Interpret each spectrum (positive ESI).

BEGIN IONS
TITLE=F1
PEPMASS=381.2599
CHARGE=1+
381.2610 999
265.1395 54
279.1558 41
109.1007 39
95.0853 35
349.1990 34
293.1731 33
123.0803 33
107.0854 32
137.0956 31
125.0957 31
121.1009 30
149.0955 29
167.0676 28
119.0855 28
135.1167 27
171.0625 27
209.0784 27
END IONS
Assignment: Best ion formula, uncertain: C20H38NaO5+. This scan alone may not settle the call. Retention time: 523 s.
Peaks:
- 381.2610 = precursor
- 279.1558 = C14H24NaO4+ (C6H14O lost)
- 265.1395 = C13H22NaO4+ (C7H16O lost)
- 209.0784 = C9H14NaO4+ (C11H24O lost)
- 171.0625 = C6H12NaO4+
- 167.0676 = C7H12NaO3+
- 149.0955 = C10H13O+
- 137.0956 = C9H13O+
- 135.1167 = C10H15+
- 125.0957 = C8H13O+
- 123.0803 = C8H11O+
- 121.1009 = C9H13+
- 119.0855 = C9H11+
- 109.1007 = C8H13+
- 107.0854 = C8H11+
- 95.0853 = C7H11+

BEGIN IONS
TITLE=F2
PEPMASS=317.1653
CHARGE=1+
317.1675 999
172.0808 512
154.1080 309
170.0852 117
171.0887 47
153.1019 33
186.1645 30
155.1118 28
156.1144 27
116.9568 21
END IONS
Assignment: By mass alone: 153.1019 C8H13N2O+. Formula: undetermined. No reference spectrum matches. Retention time: 558 s.

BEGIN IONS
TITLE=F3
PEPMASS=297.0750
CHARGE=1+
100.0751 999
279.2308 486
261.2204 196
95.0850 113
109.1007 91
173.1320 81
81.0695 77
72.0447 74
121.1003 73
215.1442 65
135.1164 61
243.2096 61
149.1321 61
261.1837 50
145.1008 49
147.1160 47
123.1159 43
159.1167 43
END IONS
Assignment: C10H21N2O2S3+; most likely C10H20N2O2S3 as [M+H]+. No structure assigned. Another ion of the same compound would help confirm this. Retention time: 494 s.
Peaks:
- 135.1164 = C10H15+ (H6N2O2S3 lost)
- 123.1159 = C9H15+ (CH6N2O2S3 lost)
- 121.1003 = C9H13+ (CH8N2O2S3 lost)
- 109.1007 = C8H13+ (C2H8N2O2S3 lost)
- 100.0751 = C5H10NO+ (C5H11NOS3 lost)
- 95.0850 = C7H11+
- 81.0695 = C6H9+
- 72.0447 = C3H6NO+

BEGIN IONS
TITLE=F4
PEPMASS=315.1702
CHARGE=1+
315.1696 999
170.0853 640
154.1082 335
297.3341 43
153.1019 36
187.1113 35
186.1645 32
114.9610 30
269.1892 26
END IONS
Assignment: By mass alone: 154.1082 C6H12N5+, 153.1019 C8H13N2O+. Formula: undetermined. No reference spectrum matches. Retention time: 561 s.

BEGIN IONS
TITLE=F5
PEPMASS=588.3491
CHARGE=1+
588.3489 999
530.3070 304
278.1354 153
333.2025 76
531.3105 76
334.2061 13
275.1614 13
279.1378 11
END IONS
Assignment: Best ion formula, uncertain: C31H51NNaO8+. Retention time: 515 s.
Peaks:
- 588.3489 = precursor
- 530.3070 = C28H45NNaO7+ (C3H6O lost)
- 333.2025 = C18H30NaO4+
- 278.1354 = C13H21NNaO4+
- 275.1614 = C15H24NaO3+

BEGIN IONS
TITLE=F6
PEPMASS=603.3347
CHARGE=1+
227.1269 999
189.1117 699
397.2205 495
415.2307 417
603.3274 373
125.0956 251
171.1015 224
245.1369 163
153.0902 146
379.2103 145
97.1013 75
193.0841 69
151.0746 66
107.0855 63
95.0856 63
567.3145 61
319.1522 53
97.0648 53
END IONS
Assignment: Best ion formula, uncertain: C30H51O12+. Retention time: 508 s.
Peaks:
- 567.3145 = C30H47O10+ (2 H2O lost)
- 415.2307 = C21H35O8+ (C9H16O4 lost)
- 397.2205 = C21H33O7+
- 379.2103 = C21H31O6+
- 319.1522 = C18H23O5+
- 245.1369 = C12H21O5+
- 227.1269 = C12H19O4+
- 189.1117 = C9H17O4+
- 171.1015 = C9H15O3+
- 153.0902 = C9H13O2+
- 151.0746 = C9H11O2+
- 125.0956 = C8H13O+
- 107.0855 = C8H11+
- 97.1013 = C7H13+
- 97.0648 = C6H9O+
- 95.0856 = C7H11+

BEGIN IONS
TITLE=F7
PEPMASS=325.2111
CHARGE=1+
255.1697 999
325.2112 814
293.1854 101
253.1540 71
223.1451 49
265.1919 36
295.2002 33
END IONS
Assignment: Best ion formula, uncertain: C17H29N2O4+. Retention time: 499 s.
Peaks:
- 325.2112 = precursor
- 293.1854 = C16H25N2O3+ (CH4O lost)
- 255.1697 = C13H23N2O3+ (C4H6O lost)
- 253.1540 = C13H21N2O3+ (C4H8O lost)

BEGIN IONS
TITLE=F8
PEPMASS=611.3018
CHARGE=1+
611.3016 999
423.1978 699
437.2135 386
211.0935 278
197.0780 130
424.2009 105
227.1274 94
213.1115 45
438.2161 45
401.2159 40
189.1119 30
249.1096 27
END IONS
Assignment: Best ion formula, uncertain: C29H48NaO12+. Retention time: 494 s.
Peaks:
- 611.3016 = precursor
- 437.2135 = C21H34NaO8+ (C8H14O4 lost)
- 423.1978 = C20H32NaO8+ (C9H16O4 lost)
- 401.2159 = C20H33O8+
- 227.1274 = C12H19O4+
- 213.1115 = C11H17O4+
- 211.0935 = C9H16NaO4+
- 197.0780 = C8H14NaO4+
- 189.1119 = C9H17O4+

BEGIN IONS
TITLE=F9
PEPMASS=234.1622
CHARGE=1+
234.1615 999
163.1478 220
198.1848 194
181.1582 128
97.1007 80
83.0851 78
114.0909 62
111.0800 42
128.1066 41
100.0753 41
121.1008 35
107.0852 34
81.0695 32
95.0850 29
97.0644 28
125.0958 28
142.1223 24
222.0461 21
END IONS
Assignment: Best ion formula, uncertain: C12H25ClNO+. Retention time: 522 s.
Peaks:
- 234.1615 = precursor
- 198.1848 = C12H24NO+ (HCl lost)
- 142.1223 = C8H16NO+ (C4H9Cl lost)
- 128.1066 = C7H14NO+ (C5H11Cl lost)
- 125.0958 = C8H13O+ (C4H12ClN lost)
- 121.1008 = C9H13+ (C3H12ClNO lost)
- 114.0909 = C6H12NO+ (C6H13Cl lost)
- 111.0800 = C7H11O+ (C5H14ClN lost)
- 107.0852 = C8H11+ (C4H14ClNO lost)
- 100.0753 = C5H10NO+ (C7H15Cl lost)
- 97.1007 = C7H13+ (C5H12ClNO lost)
- 97.0644 = C6H9O+ (C6H16ClN lost)
- 95.0850 = C7H11+ (C5H14ClNO lost)
- 83.0851 = C6H11+ (C6H14ClNO lost)
- 81.0695 = C6H9+ (C6H16ClNO lost)

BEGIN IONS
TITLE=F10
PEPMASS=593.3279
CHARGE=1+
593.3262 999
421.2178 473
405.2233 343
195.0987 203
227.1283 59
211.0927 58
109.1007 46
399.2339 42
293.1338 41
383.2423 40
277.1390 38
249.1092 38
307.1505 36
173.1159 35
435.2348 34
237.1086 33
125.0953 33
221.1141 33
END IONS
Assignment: Best ion formula, uncertain: C30H50NaO10+. Retention time: 560 s.
Peaks:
- 593.3262 = precursor
- 421.2178 = C21H34NaO7+ (C9H16O3 lost)
- 405.2233 = C21H34NaO6+ (C9H16O4 lost)
- 399.2339 = C19H36NaO7+ (C11H14O3 lost)
- 383.2423 = C21H35O6+
- 307.1505 = C15H24NaO5+
- 293.1338 = C14H22NaO5+
- 277.1390 = C14H22NaO4+
- 249.1092 = C12H18NaO4+
- 237.1086 = C11H18NaO4+
- 221.1141 = C11H18NaO3+
- 211.0927 = C9H16NaO4+
- 195.0987 = C9H16NaO3+
- 173.1159 = C9H17O3+
- 125.0953 = C8H13O+
- 109.1007 = C8H13+

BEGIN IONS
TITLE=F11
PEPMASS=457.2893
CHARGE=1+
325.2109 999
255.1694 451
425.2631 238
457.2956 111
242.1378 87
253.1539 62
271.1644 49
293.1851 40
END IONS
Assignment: C23H41N2O7+; most likely C23H40N2O7 as [M+H]+. No structure assigned. Retention time: 557 s.
Peaks:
- 425.2631 = C22H37N2O6+ (CH4O lost)
- 325.2109 = C17H29N2O4+ (C6H12O3 lost)
- 271.1644 = C13H23N2O4+ (C10H18O3 lost)
- 255.1694 = C13H23N2O3+
- 253.1539 = C13H21N2O3+
- 242.1378 = C12H20NO4+

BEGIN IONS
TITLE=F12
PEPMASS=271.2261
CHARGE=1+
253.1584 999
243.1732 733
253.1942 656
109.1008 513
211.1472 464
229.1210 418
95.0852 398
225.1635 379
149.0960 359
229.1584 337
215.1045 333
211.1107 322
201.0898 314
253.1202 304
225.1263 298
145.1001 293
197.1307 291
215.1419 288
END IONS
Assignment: Best ion formula, uncertain: C16H31O3+. This scan alone may not settle the call. Retention time: 561 s.

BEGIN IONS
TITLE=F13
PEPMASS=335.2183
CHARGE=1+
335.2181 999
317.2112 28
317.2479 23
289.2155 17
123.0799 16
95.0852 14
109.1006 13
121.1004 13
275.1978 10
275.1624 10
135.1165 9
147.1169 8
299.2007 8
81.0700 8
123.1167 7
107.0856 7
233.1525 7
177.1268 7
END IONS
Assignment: Best ion formula, uncertain: C18H32NaO4+. This scan alone may not settle the call. Retention time: 540 s.
Peaks:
- 335.2181 = precursor
- 275.1978 = C16H28NaO2+ (C2H4O2 lost)
- 233.1525 = C15H21O2+ (C3H11NaO2 lost)
- 177.1268 = C12H17O+ (C6H15NaO3 lost)
- 147.1169 = C11H15+ (C7H17NaO4 lost)
- 135.1165 = C10H15+
- 123.1167 = C9H15+
- 123.0799 = C8H11O+
- 121.1004 = C9H13+
- 109.1006 = C8H13+
- 107.0856 = C8H11+
- 95.0852 = C7H11+
- 81.0700 = C6H9+

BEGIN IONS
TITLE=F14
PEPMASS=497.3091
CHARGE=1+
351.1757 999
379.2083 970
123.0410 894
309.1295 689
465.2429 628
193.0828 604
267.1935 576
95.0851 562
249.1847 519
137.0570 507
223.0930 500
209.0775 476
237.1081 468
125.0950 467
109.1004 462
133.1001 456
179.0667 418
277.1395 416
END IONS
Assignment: Best ion formula, uncertain: C27H45O8+. This scan alone may not settle the call. Retention time: 519 s.

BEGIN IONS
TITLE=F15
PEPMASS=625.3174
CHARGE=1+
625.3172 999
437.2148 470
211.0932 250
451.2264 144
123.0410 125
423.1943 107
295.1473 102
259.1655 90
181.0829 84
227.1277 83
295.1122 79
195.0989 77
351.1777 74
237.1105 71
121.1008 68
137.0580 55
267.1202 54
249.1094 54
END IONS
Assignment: Best ion formula, uncertain: C30H50NaO12+. This scan alone may not settle the call. Retention time: 510 s.
Peaks:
- 625.3172 = precursor
- 437.2148 = C23H33O8+ (C7H17NaO4 lost)
- 351.1777 = C19H27O6+
- 295.1473 = C23H19+
- 259.1655 = C15H24NaO2+
- 249.1094 = C12H18NaO4+
- 237.1105 = C13H17O4+
- 227.1277 = C12H19O4+
- 211.0932 = C9H16NaO4+
- 195.0989 = C9H16NaO3+
- 181.0829 = C8H14NaO3+
- 123.0410 = C5H8NaO2+
- 121.1008 = C9H13+

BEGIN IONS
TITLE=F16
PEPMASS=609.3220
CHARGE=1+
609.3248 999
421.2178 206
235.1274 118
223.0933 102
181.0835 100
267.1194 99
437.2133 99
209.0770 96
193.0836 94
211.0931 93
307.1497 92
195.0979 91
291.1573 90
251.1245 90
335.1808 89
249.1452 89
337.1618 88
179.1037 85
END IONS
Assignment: Formula: undetermined. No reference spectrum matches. Retention time: 536 s.

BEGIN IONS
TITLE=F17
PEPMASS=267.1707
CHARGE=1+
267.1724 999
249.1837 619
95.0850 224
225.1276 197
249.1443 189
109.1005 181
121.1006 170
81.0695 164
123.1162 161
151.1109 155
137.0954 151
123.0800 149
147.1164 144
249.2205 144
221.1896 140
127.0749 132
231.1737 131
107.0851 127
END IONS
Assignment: The ion is C12H28O4P+. This scan alone may not settle the call. Retention time: 555 s.
Peaks:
- 267.1724 = precursor
- 151.1109 = C10H15O+ (C2H13O3P lost)
- 147.1164 = C11H15+ (CH13O4P lost)
- 137.0954 = C9H13O+ (C3H15O3P lost)
- 123.1162 = C9H15+ (C3H13O4P lost)
- 123.0800 = C8H11O+ (C4H17O3P lost)
- 121.1006 = C9H13+ (C3H15O4P lost)
- 109.1005 = C8H13+ (C4H15O4P lost)
- 107.0851 = C8H11+ (C4H17O4P lost)
- 95.0850 = C7H11+ (C5H17O4P lost)
- 81.0695 = C6H9+ (C6H19O4P lost)

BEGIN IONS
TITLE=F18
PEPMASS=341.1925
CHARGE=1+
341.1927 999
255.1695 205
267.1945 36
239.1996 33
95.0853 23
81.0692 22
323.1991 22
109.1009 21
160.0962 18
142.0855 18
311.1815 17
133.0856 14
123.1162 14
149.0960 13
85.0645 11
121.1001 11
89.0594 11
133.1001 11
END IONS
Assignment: By mass alone: 160.0962 C7H14NO3+, 149.0960 C10H13O+, 142.0855 C7H12NO2+, 133.1001 C10H13+, 133.0856 C6H13O3+, 123.1162 C9H15+, 121.1001 C9H13+, 109.1009 C8H13+, 95.0853 C7H11+, 89.0594 C4H9O2+, 85.0645 C5H9O+, 81.0692 C6H9+. Formula: undetermined. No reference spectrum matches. Retention time: 520 s.

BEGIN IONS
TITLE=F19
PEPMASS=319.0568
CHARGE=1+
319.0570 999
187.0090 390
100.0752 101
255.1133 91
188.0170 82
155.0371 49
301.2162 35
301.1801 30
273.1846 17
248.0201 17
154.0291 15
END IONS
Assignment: C10H20N2NaO2S3+; most likely C10H20N2O2S3 as [M+Na]+. No structure assigned. Retention time: 493 s.
Peaks:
- 319.0570 = precursor
- 255.1133 = C10H20N2NaO2S+ (S2 lost)
- 248.0201 = C7H15NNaOS3+ (C3H5NO lost)
- 188.0170 = C5H11NNaOS2+ (C5H9NOS lost)
- 100.0752 = C5H10NO+
Structure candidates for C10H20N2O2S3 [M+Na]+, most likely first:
- CCN(CC)C(=O)SSSC(=O)N(CC)CC (in silico) 0.20
- not listed 0.80

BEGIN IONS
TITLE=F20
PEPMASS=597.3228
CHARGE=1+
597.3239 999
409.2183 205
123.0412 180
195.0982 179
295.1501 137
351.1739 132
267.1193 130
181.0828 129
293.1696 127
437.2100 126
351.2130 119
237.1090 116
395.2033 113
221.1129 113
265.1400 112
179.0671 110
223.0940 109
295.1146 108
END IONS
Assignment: Best ion formula, uncertain: C29H50NaO11+. Retention time: 505 s.
Peaks:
- 597.3239 = precursor
- 409.2183 = C20H34NaO7+ (C9H16O4 lost)
- 395.2033 = C19H32NaO7+
- 351.2130 = C18H32NaO5+
- 295.1501 = C14H24NaO5+
- 295.1146 = C13H20NaO6+
- 267.1193 = C12H20NaO5+
- 265.1400 = C13H22NaO4+
- 237.1090 = C11H18NaO4+
- 223.0940 = C10H16NaO4+
- 221.1129 = C11H18NaO3+
- 195.0982 = C9H16NaO3+
- 181.0828 = C8H14NaO3+
- 179.0671 = C8H12NaO3+
- 123.0412 = C5H8NaO2+

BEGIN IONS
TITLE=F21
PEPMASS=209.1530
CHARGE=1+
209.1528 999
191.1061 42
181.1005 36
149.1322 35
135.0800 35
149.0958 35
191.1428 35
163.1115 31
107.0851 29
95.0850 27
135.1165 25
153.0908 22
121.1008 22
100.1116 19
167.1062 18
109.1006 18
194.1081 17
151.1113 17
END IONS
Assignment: The ion is C13H21O2+. Retention time: 562 s.
Peaks:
- 209.1528 = precursor
- 191.1428 = C13H19O+ (H2O lost)
- 167.1062 = C10H15O2+ (C3H6 lost)
- 163.1115 = C11H15O+ (C2H6O lost)
- 153.0908 = C9H13O2+ (C4H8 lost)
- 151.1113 = C10H15O+ (C3H6O lost)
- 149.1322 = C11H17+ (C2H4O2 lost)
- 149.0958 = C10H13O+ (C3H8O lost)
- 135.1165 = C10H15+ (C3H6O2 lost)
- 135.0800 = C9H11O+ (C4H10O lost)
- 121.1008 = C9H13+ (C4H8O2 lost)
- 109.1006 = C8H13+ (C5H8O2 lost)
- 107.0851 = C8H11+ (C5H10O2 lost)
- 95.0850 = C7H11+ (C6H10O2 lost)
Structure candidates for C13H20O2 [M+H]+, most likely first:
- CC(=O)C=CC12OC1(C)CCCC2(C)C 0.14
- not listed 0.86

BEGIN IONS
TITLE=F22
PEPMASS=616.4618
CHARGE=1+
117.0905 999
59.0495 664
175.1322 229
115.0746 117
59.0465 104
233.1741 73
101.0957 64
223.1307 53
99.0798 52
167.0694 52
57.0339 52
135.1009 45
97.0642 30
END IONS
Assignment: Tentatively PPG (10), CC(O)COC(C)COC(C)COC(C)COC(C)COC(C)COC(C)COC(C)COC(C)COC(C)CO (C30H62O11, [M+NH4]+). Likely class: Organooxygen compounds. Retention time: 501 s.
Peaks:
- 233.1741 = C12H25O4+
- 175.1322 = C9H19O3+
- 167.0694 = C9H11O3+
- 135.1009 = C6H15O3+
- 117.0905 = C6H13O2+
- 115.0746 = C6H11O2+
- 101.0957 = C6H13O+
- 99.0798 = C6H11O+
- 59.0495 = C3H7O+
- 57.0339 = C3H5O+
Structure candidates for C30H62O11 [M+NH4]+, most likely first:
- PPG (10), CC(O)COC(C)COC(C)COC(C)COC(C)COC(C)COC(C)COC(C)COC(C)COC(C)CO 0.65
- CC(O)COC(C)COC(C)COC(C)COC(C)COCC(C)OCC(C)OCC(C)OCC(C)OCC(C)O 0.07
- not listed 0.28

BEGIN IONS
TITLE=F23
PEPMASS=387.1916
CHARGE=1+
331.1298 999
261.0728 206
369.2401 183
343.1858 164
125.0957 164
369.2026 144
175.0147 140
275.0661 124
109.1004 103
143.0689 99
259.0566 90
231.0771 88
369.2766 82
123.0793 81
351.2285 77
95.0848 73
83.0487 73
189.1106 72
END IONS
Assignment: Best ion formula, uncertain: C21H27N2O5+. This scan alone may not settle the call. Retention time: 508 s.

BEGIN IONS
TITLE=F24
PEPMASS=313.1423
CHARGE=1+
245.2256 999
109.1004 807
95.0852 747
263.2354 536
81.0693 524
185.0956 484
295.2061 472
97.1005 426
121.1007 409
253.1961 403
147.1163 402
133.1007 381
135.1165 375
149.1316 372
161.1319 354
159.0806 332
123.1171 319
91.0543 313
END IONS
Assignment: The ion is C19H21O4+. This scan alone may not settle the call. Retention time: 580 s.
Peaks:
- 185.0956 = C13H13O+ (C6H8O3 lost)
- 161.1319 = C12H17+ (C7H4O4 lost)
- 159.0806 = C11H11O+ (C8H10O3 lost)
- 149.1316 = C11H17+ (C8H4O4 lost)
- 147.1163 = C11H15+ (C8H6O4 lost)
- 135.1165 = C10H15+ (C9H6O4 lost)
- 133.1007 = C10H13+ (C9H8O4 lost)
- 123.1171 = C9H15+ (C10H6O4 lost)
- 121.1007 = C9H13+ (C10H8O4 lost)
- 109.1004 = C8H13+
- 97.1005 = C7H13+
- 95.0852 = C7H11+
- 91.0543 = C7H7+
- 81.0693 = C6H9+

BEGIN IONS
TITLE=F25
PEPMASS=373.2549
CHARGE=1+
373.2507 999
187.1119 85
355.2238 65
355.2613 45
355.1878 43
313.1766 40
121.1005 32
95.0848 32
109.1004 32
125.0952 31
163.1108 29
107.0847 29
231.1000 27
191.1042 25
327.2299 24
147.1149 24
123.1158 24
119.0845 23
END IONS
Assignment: By mass alone: 163.1108 C11H15O+, 125.0952 C8H13O+, 123.1158 C9H15+, 121.1005 C9H13+, 119.0845 C9H11+, 109.1004 C8H13+, 107.0847 C8H11+, 95.0848 C7H11+. Formula: undetermined. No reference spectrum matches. Retention time: 516 s.

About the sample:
Source given for the study: environmental samples
MS platform: LTQ Orbitrap Elite
Material: sea spray aerosol on filter
Project: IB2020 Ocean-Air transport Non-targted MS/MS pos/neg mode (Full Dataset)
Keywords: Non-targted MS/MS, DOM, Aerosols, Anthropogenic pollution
